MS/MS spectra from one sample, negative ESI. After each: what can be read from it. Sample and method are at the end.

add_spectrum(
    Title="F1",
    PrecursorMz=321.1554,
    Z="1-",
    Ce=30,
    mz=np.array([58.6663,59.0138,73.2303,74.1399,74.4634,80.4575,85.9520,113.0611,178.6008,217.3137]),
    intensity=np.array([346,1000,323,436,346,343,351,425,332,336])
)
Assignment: Best ion formula, uncertain: C14H25O8-. Much of the strong signal is not assigned to this ion. Elutes at 1794 s.

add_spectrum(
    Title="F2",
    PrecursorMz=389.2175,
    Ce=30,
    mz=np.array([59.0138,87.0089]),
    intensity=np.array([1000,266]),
    ion=["C2H3O2-","C3H3O3-"]
)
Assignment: Ion formula C19H33O8-; adduct and structure open. The spectrum may be mixed. Elutes at 1794 s.

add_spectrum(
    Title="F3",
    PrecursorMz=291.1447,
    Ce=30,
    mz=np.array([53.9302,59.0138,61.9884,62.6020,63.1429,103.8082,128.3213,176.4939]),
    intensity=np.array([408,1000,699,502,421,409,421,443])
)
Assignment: Best ion formula, uncertain: C13H23O7-. Much of the strong signal is not assigned to this ion. Elutes at 1794 s.

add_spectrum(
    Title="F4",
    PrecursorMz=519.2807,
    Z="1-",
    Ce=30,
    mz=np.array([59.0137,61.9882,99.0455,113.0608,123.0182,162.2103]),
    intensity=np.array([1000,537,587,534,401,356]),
    ion=["C2H3O2-","","C5H7O2-","C6H9O2-","",""]
)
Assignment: Best ion formula, uncertain: C25H43O11-. Another ion of the same compound would help confirm this. Elutes at 1795 s.

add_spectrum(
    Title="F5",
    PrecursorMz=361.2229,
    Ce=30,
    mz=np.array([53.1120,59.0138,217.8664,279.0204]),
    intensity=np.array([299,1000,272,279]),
    ion=["","C2H3O2-","",""]
)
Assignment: Ion formula C18H33O7-; adduct and structure open. The spectrum may be mixed. Elutes at 1795 s.

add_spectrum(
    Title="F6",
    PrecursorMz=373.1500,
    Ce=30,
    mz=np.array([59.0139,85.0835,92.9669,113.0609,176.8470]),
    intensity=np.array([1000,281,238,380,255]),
    ion=["C2H3O2-","","","C6H9O2-",""]
)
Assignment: Best ion formula, uncertain: C17H25O9-. The spectrum may be mixed. Elutes at 1795 s.

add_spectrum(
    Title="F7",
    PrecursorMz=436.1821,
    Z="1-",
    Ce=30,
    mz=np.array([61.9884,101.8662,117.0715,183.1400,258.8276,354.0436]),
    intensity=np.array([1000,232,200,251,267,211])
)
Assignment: Tentative formulas, best first: C18H30NO11- (score 0.30, explains 29%). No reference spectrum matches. Elutes at 1795 s.

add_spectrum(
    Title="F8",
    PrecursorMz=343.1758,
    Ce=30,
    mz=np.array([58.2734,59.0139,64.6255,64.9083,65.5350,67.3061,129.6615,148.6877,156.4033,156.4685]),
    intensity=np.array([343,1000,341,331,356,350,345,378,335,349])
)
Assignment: Ion formula C17H27O7-; adduct and structure open. A better scan would help confirm this. Much of the strong signal is not assigned to this ion. The spectrum may be mixed. Elutes at 1795 s.

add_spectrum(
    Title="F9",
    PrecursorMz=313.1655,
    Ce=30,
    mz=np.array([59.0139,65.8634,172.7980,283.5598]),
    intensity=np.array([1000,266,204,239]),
    ion=["C2H3O2-","","",""]
)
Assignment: Ion formula C16H25O6-; adduct and structure open. A better scan would help confirm this. The spectrum may be mixed. Elutes at 1795 s.

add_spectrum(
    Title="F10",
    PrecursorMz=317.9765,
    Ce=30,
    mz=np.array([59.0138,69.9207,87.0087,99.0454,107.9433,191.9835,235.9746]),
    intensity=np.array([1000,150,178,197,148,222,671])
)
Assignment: No confident formula. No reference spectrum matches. The spectrum may be mixed. Elutes at 1795 s.

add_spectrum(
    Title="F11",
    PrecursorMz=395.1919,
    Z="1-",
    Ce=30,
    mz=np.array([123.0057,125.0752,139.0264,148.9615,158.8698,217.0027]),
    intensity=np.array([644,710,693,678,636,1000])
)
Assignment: Best ion formula, uncertain: C17H31O10-. Another ion of the same compound would help confirm this. Much of the strong signal is not assigned to this ion. The spectrum may be mixed. Elutes at 1796 s.

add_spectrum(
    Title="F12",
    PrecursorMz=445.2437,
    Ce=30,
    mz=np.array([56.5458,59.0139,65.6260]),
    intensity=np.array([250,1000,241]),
    ion=["","C2H3O2-",""]
)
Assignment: Best ion formula, uncertain: C22H37O9-. A better scan would help confirm this. The spectrum may be mixed. Elutes at 1796 s.

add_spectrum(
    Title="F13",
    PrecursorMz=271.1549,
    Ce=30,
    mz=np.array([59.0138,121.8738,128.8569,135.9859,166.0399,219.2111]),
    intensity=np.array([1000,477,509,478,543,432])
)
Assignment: Best ion formula, uncertain: C14H23O5-. The spectrum may be mixed. Elutes at 1796 s.

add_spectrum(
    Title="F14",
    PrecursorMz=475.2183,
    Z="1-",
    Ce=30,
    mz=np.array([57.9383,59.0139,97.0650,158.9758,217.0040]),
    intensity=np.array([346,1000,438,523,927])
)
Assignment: Best ion formula, uncertain: C22H35O11-. Another ion of the same compound would help confirm this. Much of the strong signal is not assigned to this ion. The spectrum may be mixed. Elutes at 1796 s.

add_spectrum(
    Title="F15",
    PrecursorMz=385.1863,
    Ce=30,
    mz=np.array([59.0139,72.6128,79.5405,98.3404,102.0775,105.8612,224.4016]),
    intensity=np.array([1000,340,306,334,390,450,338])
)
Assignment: Best ion formula, uncertain: C19H29O8-. Much of the strong signal is not assigned to this ion. The spectrum may be mixed. Elutes at 1796 s.

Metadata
Mass spectrometer: Thermo Orbitrap ID-X Tribrid
Preparation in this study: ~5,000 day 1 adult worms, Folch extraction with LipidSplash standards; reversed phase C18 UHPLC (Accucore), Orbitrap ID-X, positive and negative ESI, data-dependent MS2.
Run type: pooled QC
Method: negative mode lipidomics, C18
This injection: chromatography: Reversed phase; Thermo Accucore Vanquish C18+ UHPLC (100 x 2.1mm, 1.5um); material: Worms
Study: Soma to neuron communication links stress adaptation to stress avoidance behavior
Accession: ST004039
